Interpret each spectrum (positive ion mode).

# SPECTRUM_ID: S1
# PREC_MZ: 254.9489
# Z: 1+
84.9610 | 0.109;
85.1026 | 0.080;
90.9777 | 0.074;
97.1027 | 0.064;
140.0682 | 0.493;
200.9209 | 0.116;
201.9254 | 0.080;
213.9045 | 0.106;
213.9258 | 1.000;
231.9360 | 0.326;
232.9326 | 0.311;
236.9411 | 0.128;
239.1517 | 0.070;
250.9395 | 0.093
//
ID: Likely inorganic or metal-containing ion. Eluted at 0.9 min.

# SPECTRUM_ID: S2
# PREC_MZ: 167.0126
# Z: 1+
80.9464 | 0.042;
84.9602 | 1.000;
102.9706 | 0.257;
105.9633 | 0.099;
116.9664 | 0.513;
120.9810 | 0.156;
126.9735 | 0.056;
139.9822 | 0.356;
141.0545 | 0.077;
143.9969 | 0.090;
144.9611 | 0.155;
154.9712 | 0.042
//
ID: Likely inorganic or metal-containing ion. Eluted at 1.0 min.

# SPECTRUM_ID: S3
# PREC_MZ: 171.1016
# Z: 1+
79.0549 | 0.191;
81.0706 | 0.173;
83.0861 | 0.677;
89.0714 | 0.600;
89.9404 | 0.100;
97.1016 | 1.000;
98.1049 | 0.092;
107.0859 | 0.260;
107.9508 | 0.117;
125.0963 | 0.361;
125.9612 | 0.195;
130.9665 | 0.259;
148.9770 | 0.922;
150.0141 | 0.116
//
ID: C9H15O3+; most likely C9H14O3 as [M+H]+. No structure assigned. Eluted at 2.8 min.
Assigned peaks: m/z 79.0549 C6H7+ loss of C3H8O3; m/z 81.0706 C6H9+ loss of C3H6O3; m/z 83.0861 C6H11+ loss of C3H4O3; m/z 97.1016 C7H13+ loss of C2H2O3; m/z 107.0859 C8H11+ loss of CH2O2 + H2O; m/z 125.0963 C8H13O+ loss of CH2O2

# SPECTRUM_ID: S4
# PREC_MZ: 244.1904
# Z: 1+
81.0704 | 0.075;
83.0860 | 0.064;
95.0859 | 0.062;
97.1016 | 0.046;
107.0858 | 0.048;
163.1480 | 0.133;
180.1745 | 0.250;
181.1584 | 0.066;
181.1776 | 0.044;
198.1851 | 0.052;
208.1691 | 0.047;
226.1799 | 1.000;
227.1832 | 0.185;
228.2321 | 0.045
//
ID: Composition C13H26NO3+; not identified further. Another ion of the same compound would help confirm this. Eluted at 3.7 min.

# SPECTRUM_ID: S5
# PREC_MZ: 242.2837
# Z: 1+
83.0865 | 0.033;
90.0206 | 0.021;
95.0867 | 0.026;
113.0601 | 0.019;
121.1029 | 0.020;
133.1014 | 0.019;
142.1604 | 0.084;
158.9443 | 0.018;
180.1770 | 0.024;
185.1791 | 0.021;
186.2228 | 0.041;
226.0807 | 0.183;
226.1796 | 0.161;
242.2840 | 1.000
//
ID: Tentative composition C16H36N+. Eluted at 4.4 min.

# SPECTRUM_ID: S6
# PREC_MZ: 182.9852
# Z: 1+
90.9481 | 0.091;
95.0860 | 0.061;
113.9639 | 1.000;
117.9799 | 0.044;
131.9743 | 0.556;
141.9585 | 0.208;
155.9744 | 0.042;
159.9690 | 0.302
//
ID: Likely inorganic or metal-containing ion. Eluted at 4.6 min.

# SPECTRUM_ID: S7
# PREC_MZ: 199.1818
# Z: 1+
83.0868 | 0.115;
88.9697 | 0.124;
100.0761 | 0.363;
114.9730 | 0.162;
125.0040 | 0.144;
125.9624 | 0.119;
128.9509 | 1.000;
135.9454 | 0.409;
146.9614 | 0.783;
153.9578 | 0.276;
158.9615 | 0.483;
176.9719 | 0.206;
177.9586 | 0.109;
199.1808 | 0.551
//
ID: Small ions: 100.0761 C5H10NO+. Eluted at 4.8 min.

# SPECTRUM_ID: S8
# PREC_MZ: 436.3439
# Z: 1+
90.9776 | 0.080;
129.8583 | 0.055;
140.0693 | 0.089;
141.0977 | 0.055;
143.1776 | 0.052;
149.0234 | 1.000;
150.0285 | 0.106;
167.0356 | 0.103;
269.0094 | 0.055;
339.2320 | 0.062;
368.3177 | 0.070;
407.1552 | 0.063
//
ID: Tentative composition C26H46NO4+. Likely class: Benzene and substituted derivatives. Eluted at 5.1 min.
Assigned peaks: m/z 149.0234 C8H5O3+; m/z 368.3177 C22H42NO3+ loss of C4H4O

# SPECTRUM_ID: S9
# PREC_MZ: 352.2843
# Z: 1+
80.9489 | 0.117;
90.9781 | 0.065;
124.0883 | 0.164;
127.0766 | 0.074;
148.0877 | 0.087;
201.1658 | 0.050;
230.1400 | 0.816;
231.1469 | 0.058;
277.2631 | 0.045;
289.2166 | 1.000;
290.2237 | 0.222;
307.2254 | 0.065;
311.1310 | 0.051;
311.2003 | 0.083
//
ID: Small ions: 148.0877 C8H10N3+, 127.0766 C7H11O2+. Eluted at 5.1 min.

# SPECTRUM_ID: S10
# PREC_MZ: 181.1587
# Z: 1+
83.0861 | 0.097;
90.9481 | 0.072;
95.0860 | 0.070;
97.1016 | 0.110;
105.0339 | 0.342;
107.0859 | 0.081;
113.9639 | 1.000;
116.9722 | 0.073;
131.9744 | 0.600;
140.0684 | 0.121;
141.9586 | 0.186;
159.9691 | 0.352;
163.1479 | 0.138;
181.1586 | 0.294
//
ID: Composition C12H21O+; not identified further. Some main peaks are unassigned, so the spectrum may be mixed. Eluted at 5.2 min.

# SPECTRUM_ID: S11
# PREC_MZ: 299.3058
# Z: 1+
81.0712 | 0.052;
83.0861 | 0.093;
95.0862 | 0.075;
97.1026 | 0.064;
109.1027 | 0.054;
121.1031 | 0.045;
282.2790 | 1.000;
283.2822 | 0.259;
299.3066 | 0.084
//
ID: Composition C18H39N2O+; not identified further. A better scan would help confirm this. Eluted at 5.2 min.

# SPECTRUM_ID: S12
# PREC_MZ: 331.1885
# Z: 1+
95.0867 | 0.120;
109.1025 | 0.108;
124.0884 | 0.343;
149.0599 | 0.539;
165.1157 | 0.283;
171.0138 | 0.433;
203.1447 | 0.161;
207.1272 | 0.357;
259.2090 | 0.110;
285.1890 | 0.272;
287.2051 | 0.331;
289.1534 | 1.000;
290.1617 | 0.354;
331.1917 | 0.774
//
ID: Tentative composition C20H27O4+. Some main peaks are unassigned, so the spectrum may be mixed. Eluted at 5.2 min.

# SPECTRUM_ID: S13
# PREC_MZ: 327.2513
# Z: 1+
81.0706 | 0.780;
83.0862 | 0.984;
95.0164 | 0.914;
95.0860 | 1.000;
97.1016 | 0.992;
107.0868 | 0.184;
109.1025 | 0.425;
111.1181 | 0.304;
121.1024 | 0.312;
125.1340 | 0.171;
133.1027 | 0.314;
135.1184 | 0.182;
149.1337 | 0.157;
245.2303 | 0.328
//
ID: Tentative composition C19H35O4+. Eluted at 5.3 min.
Assigned peaks: m/z 81.0706 C6H9+; m/z 83.0862 C6H11+; m/z 95.0860 C7H11+; m/z 97.1016 C7H13+; m/z 107.0868 C8H11+; m/z 109.1025 C8H13+; m/z 111.1181 C8H15+; m/z 121.1024 C9H13+; m/z 125.1340 C9H17+; m/z 135.1184 C10H15+; m/z 149.1337 C11H17+

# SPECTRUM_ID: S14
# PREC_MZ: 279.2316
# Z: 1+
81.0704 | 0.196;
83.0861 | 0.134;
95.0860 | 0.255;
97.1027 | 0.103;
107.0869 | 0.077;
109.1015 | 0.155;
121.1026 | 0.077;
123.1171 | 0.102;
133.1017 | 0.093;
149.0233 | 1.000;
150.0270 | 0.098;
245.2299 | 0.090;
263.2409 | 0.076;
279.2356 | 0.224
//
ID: Composition C18H31O2+; not identified further. A better scan would help confirm this. Eluted at 5.3 min.

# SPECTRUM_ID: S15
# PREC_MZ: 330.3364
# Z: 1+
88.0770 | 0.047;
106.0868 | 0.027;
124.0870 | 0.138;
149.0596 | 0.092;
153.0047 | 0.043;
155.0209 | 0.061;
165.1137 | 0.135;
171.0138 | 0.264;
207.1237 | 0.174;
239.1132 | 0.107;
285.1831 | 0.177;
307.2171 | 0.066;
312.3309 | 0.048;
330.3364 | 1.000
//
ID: Tentative composition C20H44NO2+. A better scan would help confirm this. Eluted at 5.3 min.

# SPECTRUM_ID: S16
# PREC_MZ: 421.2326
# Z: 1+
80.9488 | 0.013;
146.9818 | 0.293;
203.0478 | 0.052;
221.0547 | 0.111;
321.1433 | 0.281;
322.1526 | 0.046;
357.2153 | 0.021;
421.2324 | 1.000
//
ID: Composition C18H39NaO7P+; not identified further. Another ion of the same compound would help confirm this. Eluted at 5.3 min.

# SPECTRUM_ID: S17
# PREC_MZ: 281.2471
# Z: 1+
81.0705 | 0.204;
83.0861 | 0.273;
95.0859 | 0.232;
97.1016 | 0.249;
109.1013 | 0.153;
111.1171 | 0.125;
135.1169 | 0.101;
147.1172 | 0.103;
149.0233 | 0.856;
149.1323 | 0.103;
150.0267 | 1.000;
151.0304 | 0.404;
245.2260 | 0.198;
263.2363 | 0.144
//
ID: Composition C18H33O2+; not identified further. Some main peaks are unassigned, so the spectrum may be mixed. Eluted at 5.4 min.

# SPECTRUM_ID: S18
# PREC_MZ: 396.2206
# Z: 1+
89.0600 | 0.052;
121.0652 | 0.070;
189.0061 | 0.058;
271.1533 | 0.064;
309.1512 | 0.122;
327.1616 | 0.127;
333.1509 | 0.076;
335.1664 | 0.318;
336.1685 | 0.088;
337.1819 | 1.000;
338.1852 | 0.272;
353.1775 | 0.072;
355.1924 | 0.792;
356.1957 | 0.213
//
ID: Small ions: 121.0652 C8H9O+, 89.0600 C4H9O2+. Eluted at 5.5 min.

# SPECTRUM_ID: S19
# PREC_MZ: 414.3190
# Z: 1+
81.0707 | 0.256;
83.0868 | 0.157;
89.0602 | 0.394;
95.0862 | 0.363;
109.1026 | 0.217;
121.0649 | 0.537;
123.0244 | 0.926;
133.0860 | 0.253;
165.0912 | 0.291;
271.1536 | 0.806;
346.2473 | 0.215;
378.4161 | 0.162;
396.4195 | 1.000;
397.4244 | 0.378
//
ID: Tentative composition C23H44NO5+. A better scan would help confirm this. Eluted at 5.5 min.
Assigned peaks: m/z 81.0707 C6H9+; m/z 83.0868 C6H11+; m/z 95.0862 C7H11+; m/z 109.1026 C8H13+; m/z 121.0649 C8H9O+; m/z 165.0912 C10H13O2+
Possible structures for C23H40O5 [M+NH4]+ (probability): CCCCCCC(C)(C)c1ccc(OCCOCCOCCOCCO)cc1: 21%; none of these: 79%

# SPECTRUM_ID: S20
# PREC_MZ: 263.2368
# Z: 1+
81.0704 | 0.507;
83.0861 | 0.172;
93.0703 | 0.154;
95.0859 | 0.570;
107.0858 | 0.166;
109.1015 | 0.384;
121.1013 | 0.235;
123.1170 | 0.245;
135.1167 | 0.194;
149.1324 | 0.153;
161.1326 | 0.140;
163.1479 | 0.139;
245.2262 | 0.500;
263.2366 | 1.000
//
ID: C18H31O+; most likely C18H32O2 as [M+H-H2O]+. No structure assigned. Likely class: Fatty Acyls. Eluted at 5.5 min.
Assigned peaks: m/z 81.0704 C6H9+; m/z 83.0861 C6H11+; m/z 93.0703 C7H9+; m/z 95.0859 C7H11+; m/z 107.0858 C8H11+; m/z 109.1015 C8H13+; m/z 121.1013 C9H13+; m/z 123.1170 C9H15+; m/z 135.1167 C10H15+; m/z 149.1324 C11H17+; m/z 161.1326 C12H17+; m/z 163.1479 C12H19+; m/z 263.2366 precursor

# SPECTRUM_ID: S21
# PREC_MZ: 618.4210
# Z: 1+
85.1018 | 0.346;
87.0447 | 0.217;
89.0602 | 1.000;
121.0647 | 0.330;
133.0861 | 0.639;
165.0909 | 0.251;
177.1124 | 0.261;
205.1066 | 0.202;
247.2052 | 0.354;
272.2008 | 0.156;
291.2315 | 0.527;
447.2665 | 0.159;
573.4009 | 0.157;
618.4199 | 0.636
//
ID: Losses from the precursor: CH3NO to 573.4009. Small ions: 89.0602 C4H9O2+, 87.0447 C4H7O2+, 85.1018 C6H13+. Eluted at 5.6 min.

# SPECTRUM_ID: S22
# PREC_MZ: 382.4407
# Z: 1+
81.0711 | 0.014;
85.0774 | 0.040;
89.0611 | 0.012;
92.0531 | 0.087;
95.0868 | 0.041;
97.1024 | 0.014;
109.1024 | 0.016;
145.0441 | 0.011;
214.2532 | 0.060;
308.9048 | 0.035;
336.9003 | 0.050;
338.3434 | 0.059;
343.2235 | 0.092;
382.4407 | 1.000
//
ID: Tentative composition C26H56N+. Eluted at 5.6 min.

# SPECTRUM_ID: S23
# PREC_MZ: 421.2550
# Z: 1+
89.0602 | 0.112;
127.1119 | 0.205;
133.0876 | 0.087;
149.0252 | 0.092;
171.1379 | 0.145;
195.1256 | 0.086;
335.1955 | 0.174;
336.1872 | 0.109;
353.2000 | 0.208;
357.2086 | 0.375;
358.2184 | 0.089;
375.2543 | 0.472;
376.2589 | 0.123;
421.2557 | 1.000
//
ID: Small ions: 89.0602 C4H9O2+. Eluted at 5.7 min.

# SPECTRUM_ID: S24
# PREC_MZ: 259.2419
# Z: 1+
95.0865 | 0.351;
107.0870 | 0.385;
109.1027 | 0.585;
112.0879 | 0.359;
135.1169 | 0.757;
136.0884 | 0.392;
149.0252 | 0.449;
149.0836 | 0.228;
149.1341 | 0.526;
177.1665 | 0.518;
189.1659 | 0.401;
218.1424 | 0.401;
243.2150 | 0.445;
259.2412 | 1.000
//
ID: Small ions: 135.1169 C10H15+, 95.0865 C7H11+. Eluted at 5.8 min.

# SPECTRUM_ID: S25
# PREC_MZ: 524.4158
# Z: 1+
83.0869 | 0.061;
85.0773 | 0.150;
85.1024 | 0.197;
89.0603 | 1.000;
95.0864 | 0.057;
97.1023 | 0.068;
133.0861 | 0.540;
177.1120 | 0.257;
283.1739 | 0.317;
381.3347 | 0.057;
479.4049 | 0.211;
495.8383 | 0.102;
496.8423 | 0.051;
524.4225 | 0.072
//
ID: Tentative composition C27H58NO8+. Another ion of the same compound would help confirm this. Eluted at 5.9 min.
Assigned peaks: m/z 85.1024 C6H13+; m/z 95.0864 C7H11+; m/z 97.1023 C7H13+; m/z 524.4225 precursor

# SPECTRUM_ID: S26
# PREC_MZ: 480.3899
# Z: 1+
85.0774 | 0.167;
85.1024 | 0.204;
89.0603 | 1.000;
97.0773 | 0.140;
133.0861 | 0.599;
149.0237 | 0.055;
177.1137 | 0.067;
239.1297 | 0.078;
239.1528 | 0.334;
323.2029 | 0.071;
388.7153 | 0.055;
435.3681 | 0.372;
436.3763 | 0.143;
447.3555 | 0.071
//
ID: Tentative composition C25H54NO7+. Eluted at 5.9 min.
Assigned peaks: m/z 85.1024 C6H13+; m/z 239.1297 C13H19O4+; m/z 239.1528 C13H21NO3+•; m/z 435.3681 C24H51O6+ loss of CH3NO

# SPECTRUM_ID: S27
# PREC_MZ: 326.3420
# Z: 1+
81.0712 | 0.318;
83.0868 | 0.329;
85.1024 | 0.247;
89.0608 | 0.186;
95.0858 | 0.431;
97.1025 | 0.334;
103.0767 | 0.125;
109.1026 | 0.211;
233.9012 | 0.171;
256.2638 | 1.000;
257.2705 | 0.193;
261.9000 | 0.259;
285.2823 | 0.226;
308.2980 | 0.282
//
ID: Small ions: 95.0858 C7H11+, 89.0608 C4H9O2+. Eluted at 6.1 min.

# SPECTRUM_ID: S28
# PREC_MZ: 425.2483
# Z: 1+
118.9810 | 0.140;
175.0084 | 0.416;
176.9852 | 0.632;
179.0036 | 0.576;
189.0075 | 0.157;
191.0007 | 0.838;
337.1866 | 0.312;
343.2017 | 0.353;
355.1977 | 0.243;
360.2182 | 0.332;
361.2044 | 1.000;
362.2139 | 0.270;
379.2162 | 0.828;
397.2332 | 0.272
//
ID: No confident match or formula. Eluted at 6.1 min.

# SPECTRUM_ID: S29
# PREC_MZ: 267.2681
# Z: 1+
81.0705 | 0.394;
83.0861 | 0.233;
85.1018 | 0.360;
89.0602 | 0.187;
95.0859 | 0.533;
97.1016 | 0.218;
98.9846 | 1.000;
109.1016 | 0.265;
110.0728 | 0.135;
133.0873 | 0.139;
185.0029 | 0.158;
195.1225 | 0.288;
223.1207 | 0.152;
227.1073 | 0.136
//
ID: Composition C18H35O+; not identified further. Eluted at 6.1 min.

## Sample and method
Source: Homo sapiens
Instrument: Q Exactive
Preparation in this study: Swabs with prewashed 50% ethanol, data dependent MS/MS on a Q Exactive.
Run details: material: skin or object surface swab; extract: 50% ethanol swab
Study: MS Group 4 Person 4.1 through 4.4
